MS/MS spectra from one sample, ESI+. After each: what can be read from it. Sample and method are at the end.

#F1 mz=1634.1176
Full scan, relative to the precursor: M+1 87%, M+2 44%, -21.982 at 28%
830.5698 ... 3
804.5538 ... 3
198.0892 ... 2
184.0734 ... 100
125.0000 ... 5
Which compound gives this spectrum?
Tentatively the lipid PC 38:6 (C46H80NO8P, [2M+Na]+). This ion alone may not settle the call. Estimated probability 0.62. Observed at 8.7 min.

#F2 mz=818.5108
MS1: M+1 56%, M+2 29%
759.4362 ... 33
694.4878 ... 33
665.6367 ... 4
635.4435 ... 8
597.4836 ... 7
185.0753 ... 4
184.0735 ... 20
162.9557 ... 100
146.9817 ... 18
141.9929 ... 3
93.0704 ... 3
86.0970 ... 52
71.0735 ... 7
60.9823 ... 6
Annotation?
Likely the lipid PC 36:5 (C44H78NO8P, [M+K]+). This ion alone may not settle the call. Estimated probability 0.88. Observed at 8.5 min.
Peak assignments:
  759.4362 C41H69KO8P+
  694.4878 C42H72KO3P+•
  162.9557 C2H5KO4P+
  86.0970 C5H12N+

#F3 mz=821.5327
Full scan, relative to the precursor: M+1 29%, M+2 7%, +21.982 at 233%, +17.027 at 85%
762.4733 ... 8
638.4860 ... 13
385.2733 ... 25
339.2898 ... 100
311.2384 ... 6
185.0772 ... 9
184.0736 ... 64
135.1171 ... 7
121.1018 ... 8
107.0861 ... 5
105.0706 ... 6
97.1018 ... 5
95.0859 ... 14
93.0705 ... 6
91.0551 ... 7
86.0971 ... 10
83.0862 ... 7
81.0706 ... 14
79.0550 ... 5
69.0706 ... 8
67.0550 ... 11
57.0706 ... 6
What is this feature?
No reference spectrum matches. No formula scored well. Fragments with one fitting formula: 135.1171 C10H15+, 121.1018 C9H13+, 107.0861 C8H11+, 105.0706 C8H9+, 95.0859 C7H11+, 93.0705 C7H9+, 91.0551 C7H7+, 86.0971 C5H12N+, 83.0862 C6H11+, 81.0706 C6H9+, 79.0550 C6H7+, 69.0706 C5H9+, 67.0550 C5H7+, 57.0706 C4H9+. Observed at 8.3 min.

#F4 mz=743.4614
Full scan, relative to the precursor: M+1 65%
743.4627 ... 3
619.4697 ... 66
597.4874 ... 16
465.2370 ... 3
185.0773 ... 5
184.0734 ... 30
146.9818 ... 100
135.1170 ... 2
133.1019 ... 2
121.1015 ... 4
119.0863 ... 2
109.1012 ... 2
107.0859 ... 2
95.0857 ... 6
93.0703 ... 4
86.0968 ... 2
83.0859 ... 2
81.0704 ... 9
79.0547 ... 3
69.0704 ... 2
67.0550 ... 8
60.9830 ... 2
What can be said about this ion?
Ion formula probably C41H69NaO8P+. This ion alone may not settle the call. Estimated probability 0.74. Observed at 8.6 min.
Peak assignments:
  743.4627 C41H69NaO8P+ (precursor)
  619.4697 C39H64NaO4+
  184.0734 C9H12O4+•
  146.9818 C2H5NaO4P+
  95.0857 C7H11+
  93.0703 C7H9+
  81.0704 C6H9+
  67.0550 C5H7+

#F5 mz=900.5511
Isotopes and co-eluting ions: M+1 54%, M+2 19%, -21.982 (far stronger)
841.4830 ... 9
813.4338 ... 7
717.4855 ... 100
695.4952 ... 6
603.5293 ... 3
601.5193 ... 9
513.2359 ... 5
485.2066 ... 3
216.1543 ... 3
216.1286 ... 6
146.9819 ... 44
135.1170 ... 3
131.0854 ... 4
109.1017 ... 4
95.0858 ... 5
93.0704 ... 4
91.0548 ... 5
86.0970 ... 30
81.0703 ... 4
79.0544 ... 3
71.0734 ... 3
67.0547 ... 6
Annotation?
Likely the lipid PC 44:12 (C52H80NO8P, [M+Na]+). Estimated probability 0.73. Observed at 8.3 min.
Peak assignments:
  841.4830 C49H71NaO8P+
  146.9819 C2H5NaO4P+
  131.0854 C10H11+
  95.0858 C7H11+
  93.0704 C7H9+
  91.0548 C7H7+
  86.0970 C5H12N+
  81.0703 C6H9+
  67.0547 C5H7+

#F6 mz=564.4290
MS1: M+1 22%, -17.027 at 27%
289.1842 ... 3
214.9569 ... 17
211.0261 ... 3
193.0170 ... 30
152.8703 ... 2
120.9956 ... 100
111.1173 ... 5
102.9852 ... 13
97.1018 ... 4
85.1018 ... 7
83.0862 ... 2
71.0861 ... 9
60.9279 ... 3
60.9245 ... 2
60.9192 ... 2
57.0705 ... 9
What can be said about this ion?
Likely formula C30H58O6S ([M+NH4]+, ion C30H62NO6S+). Estimated probability 0.81. Observed at 8.7 min.
Possible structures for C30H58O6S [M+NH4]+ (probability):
  Propanoic acid, 3,3'-sulfonylbis-, didodecyl ester, CCCCCCCCCCCCOC(=O)CCS(=O)(=O)CCC(=O)OCCCCCCCCCCCC (46%)
  something else (54%)
Peak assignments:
  193.0170 C6H9O5S+
  120.9956 C3H5O3S+
  111.1173 C8H15+
  102.9852 C3H3O2S+
  97.1018 C7H13+
  85.1018 C6H13+
  71.0861 C5H11+
  57.0705 C4H9+

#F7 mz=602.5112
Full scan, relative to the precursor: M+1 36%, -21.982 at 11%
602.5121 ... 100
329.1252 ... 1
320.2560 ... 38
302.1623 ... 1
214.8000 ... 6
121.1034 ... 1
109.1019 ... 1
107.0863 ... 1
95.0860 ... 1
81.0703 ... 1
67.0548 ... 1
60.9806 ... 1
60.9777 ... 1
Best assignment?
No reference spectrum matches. Formula candidates: C33H68N3O6+ 0.13. Observed at 8.7 min.

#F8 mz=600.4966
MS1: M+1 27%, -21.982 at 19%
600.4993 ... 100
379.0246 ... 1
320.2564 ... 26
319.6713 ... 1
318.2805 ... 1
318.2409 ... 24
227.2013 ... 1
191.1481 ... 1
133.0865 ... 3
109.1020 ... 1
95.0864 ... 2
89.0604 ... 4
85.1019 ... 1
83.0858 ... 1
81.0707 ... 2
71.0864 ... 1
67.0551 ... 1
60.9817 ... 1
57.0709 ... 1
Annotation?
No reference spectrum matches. No formula scored well. Fragments with one fitting formula: 133.0865 C6H13O3+, 95.0864 C7H11+, 89.0604 C4H9O2+, 81.0707 C6H9+. Often a marker: 89.0604 (polyethylene glycol unit); isomers are possible. Observed at 8.3 min.

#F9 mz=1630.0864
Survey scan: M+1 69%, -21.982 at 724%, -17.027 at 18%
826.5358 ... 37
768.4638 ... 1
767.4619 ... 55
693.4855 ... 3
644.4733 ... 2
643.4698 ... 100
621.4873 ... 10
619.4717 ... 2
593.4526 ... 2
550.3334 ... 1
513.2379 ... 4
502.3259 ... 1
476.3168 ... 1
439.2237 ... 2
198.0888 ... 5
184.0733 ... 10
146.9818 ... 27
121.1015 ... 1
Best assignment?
Ion formula C92H156N2NaO16P2+; adduct and structure open. This ion alone may not settle the call. Some main peaks are unassigned, so the spectrum may be mixed. Observed at 8.6 min.

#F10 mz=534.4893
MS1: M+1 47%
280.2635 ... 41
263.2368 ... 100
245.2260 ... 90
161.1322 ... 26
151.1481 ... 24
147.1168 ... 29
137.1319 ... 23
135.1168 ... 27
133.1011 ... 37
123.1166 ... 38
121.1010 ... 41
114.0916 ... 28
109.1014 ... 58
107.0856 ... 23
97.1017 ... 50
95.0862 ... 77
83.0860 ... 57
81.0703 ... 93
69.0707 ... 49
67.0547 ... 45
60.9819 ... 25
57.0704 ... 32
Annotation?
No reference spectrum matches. No formula scored well. Fragments with one fitting formula: 151.1481 C11H19+, 147.1168 C11H15+, 135.1168 C10H15+, 133.1011 C10H13+, 123.1166 C9H15+, 121.1010 C9H13+, 114.0916 C6H12NO+, 109.1014 C8H13+, 107.0856 C8H11+, 97.1017 C7H13+, 95.0862 C7H11+, 83.0860 C6H11+, 81.0703 C6H9+, 69.0707 C5H9+, 67.0547 C5H7+, 57.0704 C4H9+. Observed at 8.0 min.

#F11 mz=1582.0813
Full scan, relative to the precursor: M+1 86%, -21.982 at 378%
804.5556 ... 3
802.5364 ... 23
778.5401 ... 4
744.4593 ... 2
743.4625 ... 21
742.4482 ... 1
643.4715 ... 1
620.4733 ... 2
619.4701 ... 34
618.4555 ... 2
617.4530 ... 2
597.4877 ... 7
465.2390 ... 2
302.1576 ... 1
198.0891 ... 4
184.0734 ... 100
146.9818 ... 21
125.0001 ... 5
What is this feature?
Lipid PC 36:5 (C44H78NO8P, [2M+Na]+); chains and positions are not fixed. This ion alone may not settle the call. Estimated probability 0.93. Observed at 8.5 min.
Peak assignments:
  146.9818 C2H5NaO4P+

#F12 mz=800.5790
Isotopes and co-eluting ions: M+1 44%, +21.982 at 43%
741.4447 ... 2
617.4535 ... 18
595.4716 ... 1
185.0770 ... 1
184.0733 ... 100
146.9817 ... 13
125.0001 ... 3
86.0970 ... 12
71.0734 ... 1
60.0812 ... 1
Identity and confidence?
Likely formula C44H82NO9P ([M+H]+, ion C44H83NO9P+). Likely class: Glycerophospholipids. Estimated probability 0.74. Observed at 8.2 min.
Peak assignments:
  617.4535 C34H66O7P+
  184.0733 C5H15NO4P+
  86.0970 C5H12N+

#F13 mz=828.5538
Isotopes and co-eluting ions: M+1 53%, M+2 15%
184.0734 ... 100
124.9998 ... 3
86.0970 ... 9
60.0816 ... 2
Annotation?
Likely the lipid PC 40:9 (C48H78NO8P, [M+H]+). Estimated probability 0.88. Observed at 8.2 min.
Peak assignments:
  184.0734 C5H15NO4P+
  86.0970 C5H12N+

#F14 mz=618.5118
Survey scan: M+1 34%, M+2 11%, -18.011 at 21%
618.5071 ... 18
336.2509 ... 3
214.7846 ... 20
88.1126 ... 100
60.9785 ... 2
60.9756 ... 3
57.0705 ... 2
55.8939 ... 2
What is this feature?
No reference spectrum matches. Formula candidates: C38H68NO5+ 0.10. Fragments with one fitting formula: 88.1126 C5H14N+. Observed at 8.7 min.

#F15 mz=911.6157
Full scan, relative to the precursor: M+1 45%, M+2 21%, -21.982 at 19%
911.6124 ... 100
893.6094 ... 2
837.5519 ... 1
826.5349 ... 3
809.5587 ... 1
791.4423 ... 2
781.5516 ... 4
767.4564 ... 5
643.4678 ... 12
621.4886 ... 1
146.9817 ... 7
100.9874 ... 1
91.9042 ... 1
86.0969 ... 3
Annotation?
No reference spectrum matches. No formula scored well. Losses from the precursor: H2O to 893.6094. Fragments with one fitting formula: 86.0969 C5H12N+. Often a marker: 86.0969 (leucine or isoleucine immonium); isomers are possible. Observed at 8.4 min.

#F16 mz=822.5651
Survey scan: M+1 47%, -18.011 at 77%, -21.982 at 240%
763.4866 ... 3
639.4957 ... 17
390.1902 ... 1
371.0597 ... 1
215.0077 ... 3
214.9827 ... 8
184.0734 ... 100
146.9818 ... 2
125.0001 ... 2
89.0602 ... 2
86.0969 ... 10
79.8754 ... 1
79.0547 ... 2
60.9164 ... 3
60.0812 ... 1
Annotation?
Likely formula C46H80NO9P ([M+H]+, ion C46H81NO9P+). Likely class: Glycerophospholipids. Estimated probability 0.86. Observed at 8.2 min.
Peak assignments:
  184.0734 C5H15NO4P+
  86.0969 C5H12N+

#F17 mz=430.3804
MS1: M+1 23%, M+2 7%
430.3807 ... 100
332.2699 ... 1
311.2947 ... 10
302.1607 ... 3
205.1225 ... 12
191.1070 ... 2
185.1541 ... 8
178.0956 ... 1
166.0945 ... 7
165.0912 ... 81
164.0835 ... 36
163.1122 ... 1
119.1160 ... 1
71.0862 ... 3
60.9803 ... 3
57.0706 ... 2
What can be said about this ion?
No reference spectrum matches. Formula candidates: C25H53NO2P+ 0.12. Observed at 8.1 min.

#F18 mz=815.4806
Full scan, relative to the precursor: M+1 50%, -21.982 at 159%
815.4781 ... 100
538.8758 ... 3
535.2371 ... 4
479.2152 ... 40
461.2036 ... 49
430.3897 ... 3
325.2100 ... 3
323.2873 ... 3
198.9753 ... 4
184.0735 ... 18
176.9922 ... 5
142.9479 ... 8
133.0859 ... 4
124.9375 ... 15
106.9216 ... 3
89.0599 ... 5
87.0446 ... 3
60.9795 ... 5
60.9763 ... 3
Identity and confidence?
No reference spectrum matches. No formula scored well. Fragments with one fitting formula: 89.0599 C4H9O2+, 87.0446 C4H7O2+. Observed at 8.1 min.

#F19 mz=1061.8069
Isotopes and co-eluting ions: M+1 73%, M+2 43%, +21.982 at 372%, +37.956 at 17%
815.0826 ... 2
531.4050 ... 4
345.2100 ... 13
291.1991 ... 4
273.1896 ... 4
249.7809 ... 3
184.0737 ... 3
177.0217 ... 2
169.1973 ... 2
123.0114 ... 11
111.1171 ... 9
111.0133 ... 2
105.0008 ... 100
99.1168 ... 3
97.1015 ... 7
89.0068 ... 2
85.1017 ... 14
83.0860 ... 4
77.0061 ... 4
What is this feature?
Ion formula probably C60H117O10S2+. Estimated probability 0.58. Observed at 8.7 min.
Possible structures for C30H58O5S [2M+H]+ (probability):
  Didodecyl 3,3'-sulphinylbispropionate, CCCCCCCCCCCCOC(=O)CC[S+]([O-])CCC(=O)OCCCCCCCCCCCC (30%)
  something else (70%)
Peak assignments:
  345.2100 C18H33O4S+
  291.1991 C15H31O3S+
  123.0114 C3H7O3S+
  111.1171 C8H15+
  105.0008 C3H5O2S+
  97.1015 C7H13+
  85.1017 C6H13+
  77.0061 C2H5OS+

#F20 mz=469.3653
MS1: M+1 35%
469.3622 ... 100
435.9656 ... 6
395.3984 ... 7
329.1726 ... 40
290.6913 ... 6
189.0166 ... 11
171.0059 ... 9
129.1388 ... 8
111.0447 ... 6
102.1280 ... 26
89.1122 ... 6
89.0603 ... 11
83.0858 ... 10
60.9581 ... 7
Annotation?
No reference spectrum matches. No formula scored well. Fragments with one fitting formula: 129.1388 C7H17N2+, 111.0447 C6H7O2+, 102.1280 C6H16N+, 89.0603 C4H9O2+, 83.0858 C6H11+. Often a marker: 89.0603 (polyethylene glycol unit); isomers are possible. Observed at 8.2 min.

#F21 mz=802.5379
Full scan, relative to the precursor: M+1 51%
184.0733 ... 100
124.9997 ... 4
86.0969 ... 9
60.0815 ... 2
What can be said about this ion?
Likely formula C46H76NO8P ([M+H]+, ion C46H77NO8P+). Likely class: Glycerophospholipids. Estimated probability 0.85. Observed at 8.0 min.
Peak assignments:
  184.0733 C5H15NO4P+
  86.0969 C5H12N+

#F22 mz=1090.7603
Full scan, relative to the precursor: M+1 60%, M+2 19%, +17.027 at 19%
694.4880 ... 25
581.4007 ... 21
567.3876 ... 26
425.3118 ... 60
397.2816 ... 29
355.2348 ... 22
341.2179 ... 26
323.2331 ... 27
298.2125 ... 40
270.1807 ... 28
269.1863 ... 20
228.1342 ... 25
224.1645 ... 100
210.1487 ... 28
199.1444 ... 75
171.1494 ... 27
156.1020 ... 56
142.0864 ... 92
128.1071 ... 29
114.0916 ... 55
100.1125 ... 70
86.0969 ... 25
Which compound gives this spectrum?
Likely formula C55H99N11O11 ([M+H]+, ion C55H100N11O11+). Estimated probability 0.78. Observed at 8.3 min.
Possible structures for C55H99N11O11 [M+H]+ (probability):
  CCC1NC(=O)CN(C)C(=O)C(C(C)C)N(C)C(=O)C(CC(C)C)N(C)C(=O)C(CC(C)C)N(C)C(=O)C(C)NC(=O)C(C)NC(=O)C(CC(C)C)N(C)C(=O)C(C(C)C)NC(=O)C(CC(C)C)N(C)C(=O)CN(C)C1=O (17%)
  something else (83%)
Peak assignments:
  323.2331 C18H31N2O3+
  269.1863 C14H25N2O3+
  228.1342 C10H18N3O3+
  224.1645 C13H22NO2+
  199.1444 C10H19N2O2+
  171.1494 C9H19N2O+
  156.1020 C8H14NO2+
  142.0864 C7H12NO2+
  128.1071 C7H14NO+
  114.0916 C6H12NO+
  100.1125 C6H14N+
  86.0969 C5H12N+

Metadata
Organism or sample type: Mus musculus
Instrument: Thermo Q Exactive HF-X Orbitrap
Method: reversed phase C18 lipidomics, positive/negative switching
Material: liver
Extract: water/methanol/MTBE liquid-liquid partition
Genotype: p53 K316P mutant
Strain: C57BL/6J
Sample: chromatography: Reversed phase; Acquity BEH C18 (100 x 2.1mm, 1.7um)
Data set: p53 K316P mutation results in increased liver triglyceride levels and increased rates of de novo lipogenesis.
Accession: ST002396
